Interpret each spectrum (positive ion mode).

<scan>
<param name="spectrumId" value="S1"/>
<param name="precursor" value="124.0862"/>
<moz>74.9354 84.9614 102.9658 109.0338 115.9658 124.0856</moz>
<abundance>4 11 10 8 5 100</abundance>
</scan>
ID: Ion formula probably C6H10N3+. This scan alone may not settle the call. tR 524 s.

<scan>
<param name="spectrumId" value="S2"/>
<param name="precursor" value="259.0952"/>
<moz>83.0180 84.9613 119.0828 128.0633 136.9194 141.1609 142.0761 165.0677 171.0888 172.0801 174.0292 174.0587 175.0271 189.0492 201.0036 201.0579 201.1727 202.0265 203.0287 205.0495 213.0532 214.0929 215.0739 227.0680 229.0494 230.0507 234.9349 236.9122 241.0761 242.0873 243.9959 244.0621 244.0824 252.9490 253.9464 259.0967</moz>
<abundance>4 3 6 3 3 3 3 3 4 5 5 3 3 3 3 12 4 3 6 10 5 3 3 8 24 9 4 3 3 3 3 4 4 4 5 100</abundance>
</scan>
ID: Ion formula probably C15H15O4+. tR 554 s.

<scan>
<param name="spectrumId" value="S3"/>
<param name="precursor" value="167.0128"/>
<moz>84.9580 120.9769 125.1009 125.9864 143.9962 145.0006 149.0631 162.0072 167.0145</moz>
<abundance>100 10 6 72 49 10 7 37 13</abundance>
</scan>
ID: Reads as inorganic or metal-containing ion. tR 537 s.

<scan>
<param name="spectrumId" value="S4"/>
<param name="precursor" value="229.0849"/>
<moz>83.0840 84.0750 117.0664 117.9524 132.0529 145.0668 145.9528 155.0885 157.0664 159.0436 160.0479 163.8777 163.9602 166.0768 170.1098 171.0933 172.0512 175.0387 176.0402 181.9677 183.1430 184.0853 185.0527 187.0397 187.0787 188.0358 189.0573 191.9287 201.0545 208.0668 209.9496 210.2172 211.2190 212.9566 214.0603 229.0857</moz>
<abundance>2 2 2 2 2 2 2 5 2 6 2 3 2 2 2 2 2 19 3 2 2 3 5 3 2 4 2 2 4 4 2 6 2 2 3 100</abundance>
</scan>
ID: Ion formula probably C14H13O3+. tR 568 s.

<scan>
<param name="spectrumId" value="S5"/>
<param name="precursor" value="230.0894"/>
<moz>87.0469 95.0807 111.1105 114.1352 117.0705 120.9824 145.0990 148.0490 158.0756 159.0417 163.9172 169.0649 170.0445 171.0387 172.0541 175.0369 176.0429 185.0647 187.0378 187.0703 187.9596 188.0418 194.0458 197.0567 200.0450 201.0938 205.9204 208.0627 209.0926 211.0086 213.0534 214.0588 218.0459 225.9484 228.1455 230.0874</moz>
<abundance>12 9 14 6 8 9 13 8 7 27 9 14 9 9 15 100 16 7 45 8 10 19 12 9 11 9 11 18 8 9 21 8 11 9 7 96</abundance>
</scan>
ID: The ion is C14H13O3+. What was isolated is the M+1 isotope of that ion. tR 537 s.

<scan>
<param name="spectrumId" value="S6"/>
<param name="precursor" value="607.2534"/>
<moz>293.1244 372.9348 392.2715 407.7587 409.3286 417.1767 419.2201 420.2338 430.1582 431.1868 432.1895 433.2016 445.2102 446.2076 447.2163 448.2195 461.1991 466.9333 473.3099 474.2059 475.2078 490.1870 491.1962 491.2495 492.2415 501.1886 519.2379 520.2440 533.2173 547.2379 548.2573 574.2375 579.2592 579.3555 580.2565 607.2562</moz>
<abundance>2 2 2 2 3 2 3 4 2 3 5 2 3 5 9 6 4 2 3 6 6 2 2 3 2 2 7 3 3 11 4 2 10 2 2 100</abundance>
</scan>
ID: Ion formula probably C35H35N4O6+. tR 532 s.
Annotated peaks: 293.1244 = C13H17N4O4+ | 420.2338 = C30H30NO+ | 432.1895 = C25H26N3O4+ | 448.2195 = C26H30N3O4+ | 475.2078 = C29H31O6+ | 519.2379 = C32H31N4O3+ | 533.2173 = C32H29N4O4+ | 547.2379 = C33H31N4O4+ | 548.2573 = C34H34N3O4+ | 579.2592 = C34H35N4O5+ | 607.2562 = precursor

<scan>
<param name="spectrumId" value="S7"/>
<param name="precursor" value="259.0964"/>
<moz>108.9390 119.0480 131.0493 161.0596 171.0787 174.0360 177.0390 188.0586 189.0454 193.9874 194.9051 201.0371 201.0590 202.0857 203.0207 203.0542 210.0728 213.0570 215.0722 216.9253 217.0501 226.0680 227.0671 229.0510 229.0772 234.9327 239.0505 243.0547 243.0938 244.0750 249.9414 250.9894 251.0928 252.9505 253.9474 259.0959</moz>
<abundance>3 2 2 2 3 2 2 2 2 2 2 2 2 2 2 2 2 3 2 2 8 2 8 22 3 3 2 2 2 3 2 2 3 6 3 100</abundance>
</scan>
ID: The ion is C15H15O4+. tR 517 s.

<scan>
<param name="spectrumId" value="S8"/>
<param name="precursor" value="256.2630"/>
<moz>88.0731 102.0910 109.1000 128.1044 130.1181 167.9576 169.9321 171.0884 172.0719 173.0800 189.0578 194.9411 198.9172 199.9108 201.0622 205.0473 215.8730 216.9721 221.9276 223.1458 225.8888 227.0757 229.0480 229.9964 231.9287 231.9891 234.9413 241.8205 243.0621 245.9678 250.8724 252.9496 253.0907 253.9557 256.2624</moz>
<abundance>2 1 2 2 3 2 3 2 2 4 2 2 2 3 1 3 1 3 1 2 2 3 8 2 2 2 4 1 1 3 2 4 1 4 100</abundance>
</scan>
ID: Ion formula probably C16H34NO+. This scan alone may not settle the call. tR 547 s.

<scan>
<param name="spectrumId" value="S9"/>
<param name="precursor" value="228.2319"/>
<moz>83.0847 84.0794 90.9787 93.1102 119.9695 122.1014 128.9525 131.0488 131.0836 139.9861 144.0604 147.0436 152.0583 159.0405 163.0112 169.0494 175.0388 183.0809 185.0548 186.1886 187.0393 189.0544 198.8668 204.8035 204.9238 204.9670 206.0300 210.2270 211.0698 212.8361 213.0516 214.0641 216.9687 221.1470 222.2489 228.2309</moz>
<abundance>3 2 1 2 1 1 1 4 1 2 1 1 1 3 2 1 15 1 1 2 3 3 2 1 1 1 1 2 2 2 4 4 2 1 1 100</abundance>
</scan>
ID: Ion formula probably C14H30NO+. This scan alone may not settle the call. tR 564 s.

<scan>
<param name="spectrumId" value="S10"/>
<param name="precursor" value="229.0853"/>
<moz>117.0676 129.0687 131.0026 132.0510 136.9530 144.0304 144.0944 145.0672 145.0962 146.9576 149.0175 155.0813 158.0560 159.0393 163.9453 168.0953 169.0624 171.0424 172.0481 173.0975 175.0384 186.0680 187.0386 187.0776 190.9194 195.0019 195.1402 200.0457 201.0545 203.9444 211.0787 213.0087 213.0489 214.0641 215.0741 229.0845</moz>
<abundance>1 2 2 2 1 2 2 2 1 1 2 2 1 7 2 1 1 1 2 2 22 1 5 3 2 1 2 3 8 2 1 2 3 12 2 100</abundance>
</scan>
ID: C14H13O3+; most likely C14H12O3 as [M+H]+. No structure assigned. tR 517 s.

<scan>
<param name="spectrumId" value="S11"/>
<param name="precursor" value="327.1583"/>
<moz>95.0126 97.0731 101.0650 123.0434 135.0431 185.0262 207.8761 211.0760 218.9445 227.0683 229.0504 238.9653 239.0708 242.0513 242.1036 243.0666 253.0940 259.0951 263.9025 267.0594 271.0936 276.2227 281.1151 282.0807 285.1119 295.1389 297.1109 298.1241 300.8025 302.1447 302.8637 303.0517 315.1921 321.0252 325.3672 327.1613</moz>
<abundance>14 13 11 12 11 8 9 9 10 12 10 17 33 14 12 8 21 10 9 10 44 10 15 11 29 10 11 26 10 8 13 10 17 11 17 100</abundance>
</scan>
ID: C20H23O4+; most likely C20H22O4 as [M+H]+. No structure assigned. tR 558 s.

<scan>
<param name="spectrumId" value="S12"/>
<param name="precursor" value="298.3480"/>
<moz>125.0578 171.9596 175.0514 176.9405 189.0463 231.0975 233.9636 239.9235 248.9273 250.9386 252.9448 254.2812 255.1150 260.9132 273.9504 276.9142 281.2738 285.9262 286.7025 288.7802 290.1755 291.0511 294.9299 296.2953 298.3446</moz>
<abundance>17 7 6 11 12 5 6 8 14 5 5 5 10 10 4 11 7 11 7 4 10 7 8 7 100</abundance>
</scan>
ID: Ion formula probably C20H44N+. This scan alone may not settle the call. tR 540 s.

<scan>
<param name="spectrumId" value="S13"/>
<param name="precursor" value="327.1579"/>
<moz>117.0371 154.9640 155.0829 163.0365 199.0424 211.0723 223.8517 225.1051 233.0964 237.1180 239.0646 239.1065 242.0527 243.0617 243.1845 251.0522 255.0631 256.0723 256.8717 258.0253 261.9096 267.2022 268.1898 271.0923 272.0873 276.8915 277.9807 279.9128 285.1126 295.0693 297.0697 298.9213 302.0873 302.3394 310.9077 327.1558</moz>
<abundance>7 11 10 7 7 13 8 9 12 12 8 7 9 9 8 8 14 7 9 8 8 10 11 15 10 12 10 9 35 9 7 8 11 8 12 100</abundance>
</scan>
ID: The ion is C20H23O4+. This scan alone may not settle the call. tR 525 s.

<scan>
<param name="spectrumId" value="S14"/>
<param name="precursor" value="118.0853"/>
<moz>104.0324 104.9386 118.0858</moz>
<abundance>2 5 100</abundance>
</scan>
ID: Ion formula probably C5H12NO2+. This scan alone may not settle the call. tR 545 s.

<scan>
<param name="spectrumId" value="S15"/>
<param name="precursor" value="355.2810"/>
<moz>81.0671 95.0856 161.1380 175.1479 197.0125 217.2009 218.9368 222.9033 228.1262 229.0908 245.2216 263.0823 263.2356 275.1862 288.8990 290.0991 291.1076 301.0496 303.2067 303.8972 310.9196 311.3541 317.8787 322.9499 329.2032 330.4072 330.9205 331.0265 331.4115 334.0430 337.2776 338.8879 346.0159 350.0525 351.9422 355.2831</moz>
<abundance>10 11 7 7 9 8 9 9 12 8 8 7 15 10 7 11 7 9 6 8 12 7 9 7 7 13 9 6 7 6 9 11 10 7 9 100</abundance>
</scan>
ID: The ion is C21H39O4+. This scan alone may not settle the call. tR 533 s.

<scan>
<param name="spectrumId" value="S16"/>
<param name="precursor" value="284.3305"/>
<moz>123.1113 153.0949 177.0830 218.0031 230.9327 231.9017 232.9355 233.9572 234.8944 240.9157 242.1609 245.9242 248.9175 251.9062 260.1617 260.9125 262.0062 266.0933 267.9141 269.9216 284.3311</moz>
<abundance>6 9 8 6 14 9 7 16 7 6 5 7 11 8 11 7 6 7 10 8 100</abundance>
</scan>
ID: Ion formula probably C19H42N+. This scan alone may not settle the call. tR 523 s.

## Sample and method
Sample origin: Citrus sinensis
MS platform: maXis 4G
Preparation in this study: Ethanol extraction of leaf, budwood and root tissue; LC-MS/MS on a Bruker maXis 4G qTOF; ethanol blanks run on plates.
Strain: Valencia scion
Genotype: rootstock Swingle
Disease rating: 5
Extract: ethanol
Material: Leaf
Health: Sick
Setting: orchard grove
Data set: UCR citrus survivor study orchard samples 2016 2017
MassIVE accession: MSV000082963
